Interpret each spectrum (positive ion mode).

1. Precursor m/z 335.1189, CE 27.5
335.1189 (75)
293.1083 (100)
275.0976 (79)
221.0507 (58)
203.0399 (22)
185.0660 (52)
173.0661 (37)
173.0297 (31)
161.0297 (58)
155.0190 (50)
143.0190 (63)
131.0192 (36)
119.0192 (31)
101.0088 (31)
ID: Mass differences fit C2H2O to 293.1083, C2H4O2 to 275.0976, C6H10O5 to 173.0661. No confident formula. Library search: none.

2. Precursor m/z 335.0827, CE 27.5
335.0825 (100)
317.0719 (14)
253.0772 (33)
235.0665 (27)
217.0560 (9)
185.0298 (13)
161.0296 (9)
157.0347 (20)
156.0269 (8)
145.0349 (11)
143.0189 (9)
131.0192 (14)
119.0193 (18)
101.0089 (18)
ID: Mass differences fit H2O to 317.0719. No confident formula. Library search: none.

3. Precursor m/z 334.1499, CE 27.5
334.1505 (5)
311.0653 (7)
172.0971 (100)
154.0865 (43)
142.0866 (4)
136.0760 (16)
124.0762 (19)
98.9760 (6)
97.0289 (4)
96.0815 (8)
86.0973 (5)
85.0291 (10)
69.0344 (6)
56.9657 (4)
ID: C14H24NO8+; most likely C14H23NO8 as [M+H]+. No structure assigned. Confidence 0.84.
Peak formulas, by exact mass: 69.0344 C4H5O+; 85.0291 C4H5O2+; 86.0973 C5H12N+; 96.0815 C6H10N+; 124.0762 C7H10NO+; 136.0760 C8H10NO+; 154.0865 C8H12NO2+; 172.0971 C8H14NO3+; 334.1505 precursor

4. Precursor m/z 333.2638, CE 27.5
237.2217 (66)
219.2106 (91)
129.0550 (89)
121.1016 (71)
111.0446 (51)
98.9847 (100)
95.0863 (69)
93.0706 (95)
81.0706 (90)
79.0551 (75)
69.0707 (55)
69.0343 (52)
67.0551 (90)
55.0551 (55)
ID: C18H37O5+; most likely C18H36O5 as [M+H]+. No structure assigned. Confidence 0.76.
Peak formulas, by exact mass: 55.0551 C4H7+; 67.0551 C5H7+; 69.0343 C4H5O+; 69.0707 C5H9+; 79.0551 C6H7+; 81.0706 C6H9+; 93.0706 C7H9+; 95.0863 C7H11+; 111.0446 C6H7O2+; 121.1016 C9H13+; 129.0550 C6H9O3+; 219.2106 C16H27+; 237.2217 C16H29O+ (C2H8O4 lost)

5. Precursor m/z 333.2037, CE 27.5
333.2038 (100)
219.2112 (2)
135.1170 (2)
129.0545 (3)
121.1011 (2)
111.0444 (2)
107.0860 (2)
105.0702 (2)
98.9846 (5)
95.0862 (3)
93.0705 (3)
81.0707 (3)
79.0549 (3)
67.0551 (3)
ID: Tentatively the lipid FA 18:3;O2 (C18H30O4, [M+Na]+). Confidence 0.53.
Peak formulas, by exact mass: 67.0551 C5H7+; 79.0549 C6H7+; 81.0707 C6H9+; 93.0705 C7H9+; 95.0862 C7H11+; 105.0702 C8H9+; 107.0860 C8H11+; 111.0444 C6H7O2+; 121.1011 C9H13+; 129.0545 C6H9O3+; 135.1170 C10H15+; 219.2112 C16H27+; 333.2038 precursor

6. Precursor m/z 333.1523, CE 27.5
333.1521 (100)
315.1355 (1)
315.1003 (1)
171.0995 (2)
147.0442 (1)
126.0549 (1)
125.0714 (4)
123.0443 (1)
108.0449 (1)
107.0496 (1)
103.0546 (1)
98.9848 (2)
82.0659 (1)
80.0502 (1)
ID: Mass differences fit C6H10O5 to 171.0995. Low-mass fragments fit 126.0549 C6H8NO2+, 125.0714 C6H9N2O+, 123.0443 C7H7O2+, 108.0449 C6H6NO+, 107.0496 C7H7O+, 103.0546 C8H7+. No confident formula. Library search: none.

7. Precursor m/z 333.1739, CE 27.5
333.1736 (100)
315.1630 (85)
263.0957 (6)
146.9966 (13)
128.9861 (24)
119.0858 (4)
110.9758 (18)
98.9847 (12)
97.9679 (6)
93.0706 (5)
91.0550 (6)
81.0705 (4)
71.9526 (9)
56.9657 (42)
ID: Probably not a sample metabolite as such: calcium adduct ion, CaC18H29O3+. Confidence 0.52.

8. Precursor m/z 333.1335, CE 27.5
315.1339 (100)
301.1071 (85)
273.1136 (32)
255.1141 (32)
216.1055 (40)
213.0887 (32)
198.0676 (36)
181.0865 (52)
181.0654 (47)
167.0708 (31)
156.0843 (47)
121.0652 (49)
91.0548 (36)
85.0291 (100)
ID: Mass differences fit CH4O to 301.1071, C2H4O2 to 273.1136. Low-mass fragments fit 167.0708 C9H11O3+, 121.0652 C8H9O+, 91.0548 C7H7+. No confident formula. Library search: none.

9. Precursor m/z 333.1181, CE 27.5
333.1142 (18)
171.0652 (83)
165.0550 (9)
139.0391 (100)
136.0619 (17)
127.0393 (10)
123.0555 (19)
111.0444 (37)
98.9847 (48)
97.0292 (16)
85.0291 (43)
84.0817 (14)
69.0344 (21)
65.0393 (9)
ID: Mass differences fit C6H10O5 to 171.0652. Low-mass fragments fit 139.0391 C7H7O3+, 136.0619 C5H6N5+, 127.0393 C6H7O3+, 123.0555 C6H7N2O+, 111.0444 C6H7O2+. No confident formula. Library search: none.

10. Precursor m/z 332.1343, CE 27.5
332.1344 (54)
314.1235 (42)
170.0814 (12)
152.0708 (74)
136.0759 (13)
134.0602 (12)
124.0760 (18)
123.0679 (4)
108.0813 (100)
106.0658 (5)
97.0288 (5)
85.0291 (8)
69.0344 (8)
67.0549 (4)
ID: [M+H]+ of C14H21NO8; a weak lead is Pyridoxine + O-Hex, Cc1ncc(COC2OC(CO)C(O)C(O)C2O)c(CO)c1O or something close to it. Confidence 0.68.
Peak formulas, by exact mass: 69.0344 C4H5O+; 85.0291 C4H5O2+; 97.0288 C5H5O2+; 106.0658 C7H8N+; 108.0813 C7H10N+; 124.0760 C7H10NO+; 134.0602 C8H8NO+; 136.0759 C8H10NO+; 152.0708 C8H10NO2+; 170.0814 C8H12NO3+; 314.1235 C14H20NO7+ (H2O lost); 332.1344 precursor
Possible structures for C14H21NO8 [M+H]+ (probability): Pyridoxine + O-Hex, Cc1ncc(COC2OC(CO)C(O)C(O)C2O)c(CO)c1O (0.24); Cc1ncc(COCC2OC(O)C(O)C(O)C2O)c(CO)c1O (0.06); Cc1ncc(COC2(CO)OC(CO)C(O)C2O)c(CO)c1O (0.04); not listed (0.66)

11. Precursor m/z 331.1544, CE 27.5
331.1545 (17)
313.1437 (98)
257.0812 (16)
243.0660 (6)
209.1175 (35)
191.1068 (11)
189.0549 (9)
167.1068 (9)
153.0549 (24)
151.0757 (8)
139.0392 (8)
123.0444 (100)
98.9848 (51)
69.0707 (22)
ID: C19H23O5+; most likely C19H22O5 as [M+H]+. No structure assigned. Confidence 0.85.
Peak formulas, by exact mass: 69.0707 C5H9+; 123.0444 C7H7O2+; 139.0392 C7H7O3+; 151.0757 C9H11O2+; 153.0549 C8H9O3+; 167.1068 C10H15O2+; 189.0549 C11H9O3+; 191.1068 C12H15O2+; 209.1175 C12H17O3+; 243.0660 C14H11O4+ (C5H12O lost); 257.0812 C15H13O4+ (C4H10O lost); 313.1437 C19H21O4+ (H2O lost); 331.1545 precursor

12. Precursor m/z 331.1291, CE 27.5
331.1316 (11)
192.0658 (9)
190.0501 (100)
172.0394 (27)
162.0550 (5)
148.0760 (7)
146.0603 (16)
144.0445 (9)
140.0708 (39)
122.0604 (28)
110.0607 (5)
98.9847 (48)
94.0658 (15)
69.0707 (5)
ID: Ion formula probably C17H19N2O5+. Confidence 0.51.
Peak formulas, by exact mass: 69.0707 C5H9+; 94.0658 C6H8N+; 110.0607 C6H8NO+; 122.0604 C7H8NO+; 140.0708 C7H10NO2+; 144.0445 C9H6NO+; 146.0603 C9H8NO+; 148.0760 C9H10NO+; 162.0550 C9H8NO2+; 172.0394 C10H6NO2+; 190.0501 C10H8NO3+; 192.0658 C10H10NO3+; 331.1316 precursor

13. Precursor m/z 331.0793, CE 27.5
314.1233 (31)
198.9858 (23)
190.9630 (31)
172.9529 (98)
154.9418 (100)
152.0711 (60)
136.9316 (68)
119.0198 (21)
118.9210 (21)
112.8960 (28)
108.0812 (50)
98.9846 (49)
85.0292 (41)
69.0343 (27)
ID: Low-mass fragments fit 152.0711 C8H10NO2+, 108.0812 C7H10N+. No confident formula. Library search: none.

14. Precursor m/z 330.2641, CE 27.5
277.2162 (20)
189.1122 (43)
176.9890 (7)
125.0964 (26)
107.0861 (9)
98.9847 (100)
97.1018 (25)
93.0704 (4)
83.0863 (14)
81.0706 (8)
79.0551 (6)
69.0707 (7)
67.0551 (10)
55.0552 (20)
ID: C18H36NO4+; most likely C18H32O4 as [M+NH4]+. No structure assigned. Confidence 0.92.
Peak formulas, by exact mass: 55.0552 C4H7+; 67.0551 C5H7+; 69.0707 C5H9+; 79.0551 C6H7+; 81.0706 C6H9+; 83.0863 C6H11+; 93.0704 C7H9+; 97.1018 C7H13+; 107.0861 C8H11+; 125.0964 C8H13O+; 189.1122 C9H17O4+; 277.2162 C18H29O2+ (2 H2O + NH3 lost)

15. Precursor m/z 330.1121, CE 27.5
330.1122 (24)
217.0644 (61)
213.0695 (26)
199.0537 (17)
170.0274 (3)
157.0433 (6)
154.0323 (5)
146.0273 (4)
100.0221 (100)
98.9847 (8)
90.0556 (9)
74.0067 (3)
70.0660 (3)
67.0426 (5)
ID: C13H20N3O5S+; most likely C13H19N3O5S as [M+H]+. No structure assigned. Confidence 0.73.
Peak formulas, by exact mass: 90.0556 C3H8NO2+; 100.0221 C4H6NS+; 154.0323 C7H8NOS+; 157.0433 C6H9N2OS+; 199.0537 C8H11N2O2S+; 213.0695 C9H13N2O2S+; 217.0644 C8H13N2O3S+; 330.1122 precursor

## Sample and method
Species named by the depositors: Rhynchosia volubilis
Mass spectrometer: Q Exactive
Data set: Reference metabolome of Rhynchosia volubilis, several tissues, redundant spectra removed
